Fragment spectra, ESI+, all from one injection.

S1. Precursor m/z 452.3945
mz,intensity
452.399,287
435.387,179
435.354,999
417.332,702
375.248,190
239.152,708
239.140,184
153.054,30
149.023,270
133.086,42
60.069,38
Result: Ion formula probably C24H54NO6+. Retention 5.0 min.

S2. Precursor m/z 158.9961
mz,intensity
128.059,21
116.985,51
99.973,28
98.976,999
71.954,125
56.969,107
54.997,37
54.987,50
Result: Likely inorganic or metal-containing ion. (p = 0.80). Retention 5.1 min.

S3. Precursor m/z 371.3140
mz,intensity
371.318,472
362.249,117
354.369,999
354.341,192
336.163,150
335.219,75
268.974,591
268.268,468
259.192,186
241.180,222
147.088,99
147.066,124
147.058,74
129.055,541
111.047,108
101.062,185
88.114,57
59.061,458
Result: Ion formula probably C22H43O4+. The call may need more than this one scan. Retention 5.0 min.

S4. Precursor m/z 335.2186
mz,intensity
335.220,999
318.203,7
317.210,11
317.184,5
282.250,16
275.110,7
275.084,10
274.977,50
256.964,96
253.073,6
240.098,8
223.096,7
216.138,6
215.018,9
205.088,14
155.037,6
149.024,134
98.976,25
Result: Ion formula probably C18H32NaO4+. This ion alone may not settle the call. Retention 1.9 min.

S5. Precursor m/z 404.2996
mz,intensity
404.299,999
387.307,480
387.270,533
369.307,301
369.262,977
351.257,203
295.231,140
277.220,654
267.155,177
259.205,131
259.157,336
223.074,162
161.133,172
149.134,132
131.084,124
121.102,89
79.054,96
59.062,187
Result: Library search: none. No formula scored well. Neutral losses: H2O + NH3 to 369.262. By mass alone: 161.133 C12H17+, 149.134 C11H17+, 121.102 C9H13+, 79.054 C6H7+. Retention 3.3 min.

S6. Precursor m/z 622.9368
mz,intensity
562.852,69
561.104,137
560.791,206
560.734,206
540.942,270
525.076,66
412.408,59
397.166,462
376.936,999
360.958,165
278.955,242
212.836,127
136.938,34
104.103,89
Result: Likely inorganic or metal-containing ion. (p = 0.65). Retention 0.5 min.

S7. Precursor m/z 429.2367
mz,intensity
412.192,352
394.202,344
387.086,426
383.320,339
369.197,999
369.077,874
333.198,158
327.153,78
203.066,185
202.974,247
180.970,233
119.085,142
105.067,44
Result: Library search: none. No formula scored well. Neutral losses: H2O + NH3 to 394.202. By mass alone: 119.085 C9H11+. Retention 0.5 min.

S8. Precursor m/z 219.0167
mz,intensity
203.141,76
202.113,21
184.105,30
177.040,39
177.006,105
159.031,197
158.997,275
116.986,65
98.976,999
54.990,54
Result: Likely metal adduct ion. (p = 0.66). Retention 3.0 min.

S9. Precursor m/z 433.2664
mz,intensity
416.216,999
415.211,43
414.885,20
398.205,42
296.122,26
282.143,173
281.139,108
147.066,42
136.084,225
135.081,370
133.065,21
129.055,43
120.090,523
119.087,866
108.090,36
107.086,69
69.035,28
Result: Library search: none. No formula scored well. By mass alone: 135.081 C9H11O+, 119.087 C9H11+, 107.086 C8H11+. Retention 0.7 min.

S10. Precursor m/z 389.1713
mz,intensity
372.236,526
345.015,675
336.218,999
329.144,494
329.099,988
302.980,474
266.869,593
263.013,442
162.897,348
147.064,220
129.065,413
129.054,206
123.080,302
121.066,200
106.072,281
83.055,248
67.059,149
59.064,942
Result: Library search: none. No formula scored well. By mass alone: 129.065 C5H9N2O2+, 121.066 C8H9O+. Retention 0.5 min.

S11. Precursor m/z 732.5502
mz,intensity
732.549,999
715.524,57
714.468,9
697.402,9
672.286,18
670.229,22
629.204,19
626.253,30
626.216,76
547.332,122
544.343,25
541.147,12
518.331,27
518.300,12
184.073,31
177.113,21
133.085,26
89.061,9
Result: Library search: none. No formula scored well. Neutral losses: NH3 to 715.524. By mass alone: 89.061 C4H9O2+. Retention 1.6 min.

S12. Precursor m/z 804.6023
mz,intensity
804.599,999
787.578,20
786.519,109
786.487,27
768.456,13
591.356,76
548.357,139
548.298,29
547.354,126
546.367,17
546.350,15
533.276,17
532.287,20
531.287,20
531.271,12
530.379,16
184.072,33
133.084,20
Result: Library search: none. No formula scored well. Neutral losses: NH3 to 787.578. Retention 2.2 min.

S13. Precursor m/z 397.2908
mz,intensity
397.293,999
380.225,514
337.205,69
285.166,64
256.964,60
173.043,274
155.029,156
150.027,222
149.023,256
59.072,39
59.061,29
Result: Ion formula probably C21H42NaO5+. Retention 5.2 min.

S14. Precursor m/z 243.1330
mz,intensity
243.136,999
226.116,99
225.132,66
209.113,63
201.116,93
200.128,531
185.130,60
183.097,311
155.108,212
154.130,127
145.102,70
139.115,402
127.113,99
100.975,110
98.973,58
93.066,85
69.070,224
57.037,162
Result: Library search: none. No formula scored well. Neutral losses: HNCO to 200.128. By mass alone: 127.113 C8H15O+, 69.070 C5H9+. Retention 0.5 min.

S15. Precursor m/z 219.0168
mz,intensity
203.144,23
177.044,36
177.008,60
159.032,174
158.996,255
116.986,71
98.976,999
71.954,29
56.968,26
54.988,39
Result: Likely metal adduct ion. (p = 0.66). Retention 0.1 min.

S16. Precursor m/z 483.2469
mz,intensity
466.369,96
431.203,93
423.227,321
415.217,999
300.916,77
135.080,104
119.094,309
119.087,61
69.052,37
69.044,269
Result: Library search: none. No formula scored well. Neutral losses: C2H4O2 to 423.227. By mass alone: 69.044 C3H5N2+. Retention 0.7 min.

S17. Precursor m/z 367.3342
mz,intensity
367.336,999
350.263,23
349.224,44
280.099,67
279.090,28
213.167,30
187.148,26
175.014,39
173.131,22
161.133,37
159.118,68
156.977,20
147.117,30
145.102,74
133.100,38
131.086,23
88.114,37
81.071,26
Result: Composition C27H43+; not identified further. A better scan would help confirm this. Retention 3.9 min.

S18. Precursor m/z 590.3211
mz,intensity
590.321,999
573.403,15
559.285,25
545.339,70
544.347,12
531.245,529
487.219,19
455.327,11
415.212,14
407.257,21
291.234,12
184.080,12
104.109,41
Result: Composition C30H50NNaO7P+; not identified further. This ion alone may not settle the call. Retention 1.4 min.

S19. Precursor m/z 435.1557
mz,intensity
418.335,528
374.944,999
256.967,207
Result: Ion formula probably C24H28KO5+. This ion alone may not settle the call. Retention 1.2 min.

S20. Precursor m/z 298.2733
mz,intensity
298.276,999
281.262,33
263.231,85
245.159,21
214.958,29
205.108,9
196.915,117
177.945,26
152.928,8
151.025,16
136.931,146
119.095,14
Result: Ion formula probably C18H36NO2+. Retention 1.9 min.

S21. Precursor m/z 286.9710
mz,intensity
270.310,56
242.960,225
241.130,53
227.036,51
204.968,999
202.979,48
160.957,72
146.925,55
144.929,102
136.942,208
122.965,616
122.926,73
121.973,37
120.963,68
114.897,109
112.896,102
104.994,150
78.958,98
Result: Likely inorganic or metal-containing ion. (p = 0.80). Retention 0.4 min.

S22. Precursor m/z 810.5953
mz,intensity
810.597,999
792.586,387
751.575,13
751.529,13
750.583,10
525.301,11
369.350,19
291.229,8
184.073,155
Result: Ion formula probably C46H85NO8P+. Likely class: Glycerophospholipids. (p = 0.66). Retention 5.1 min.
Peak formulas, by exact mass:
184.073 C5H15NO4P+
792.586 C46H83NO7P+ loss of H2O
810.597 C46H85NO8P+ precursor

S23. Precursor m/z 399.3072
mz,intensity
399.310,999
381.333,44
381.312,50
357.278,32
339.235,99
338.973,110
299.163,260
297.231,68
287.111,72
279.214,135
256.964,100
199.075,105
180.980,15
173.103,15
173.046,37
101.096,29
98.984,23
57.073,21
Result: Composition C21H44NaO5+; not identified further. This ion alone may not settle the call. Retention 2.3 min.

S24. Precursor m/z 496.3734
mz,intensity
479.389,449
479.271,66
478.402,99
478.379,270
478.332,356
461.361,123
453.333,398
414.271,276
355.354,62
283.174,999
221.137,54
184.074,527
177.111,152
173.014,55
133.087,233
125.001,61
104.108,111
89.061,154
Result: Ion formula probably C25H55NO6P+. A better scan would help confirm this. Retention 4.0 min.

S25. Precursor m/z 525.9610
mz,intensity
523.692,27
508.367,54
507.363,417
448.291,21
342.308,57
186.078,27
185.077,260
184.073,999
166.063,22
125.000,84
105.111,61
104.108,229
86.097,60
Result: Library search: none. No formula scored well. By mass alone: 104.108 C5H14NO+, 86.097 C5H12N+. Often a marker: 104.108 (choline); isomers are possible. Retention 2.4 min.

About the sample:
Organism: Rattus norvegicus
Treatment: ad libitum feeding
Time: 52 weeks of diet
Material: plasma
Feeding state: Fed
Genotype: low capacity runner
Method: reversed phase LC-QTOF
Dataset: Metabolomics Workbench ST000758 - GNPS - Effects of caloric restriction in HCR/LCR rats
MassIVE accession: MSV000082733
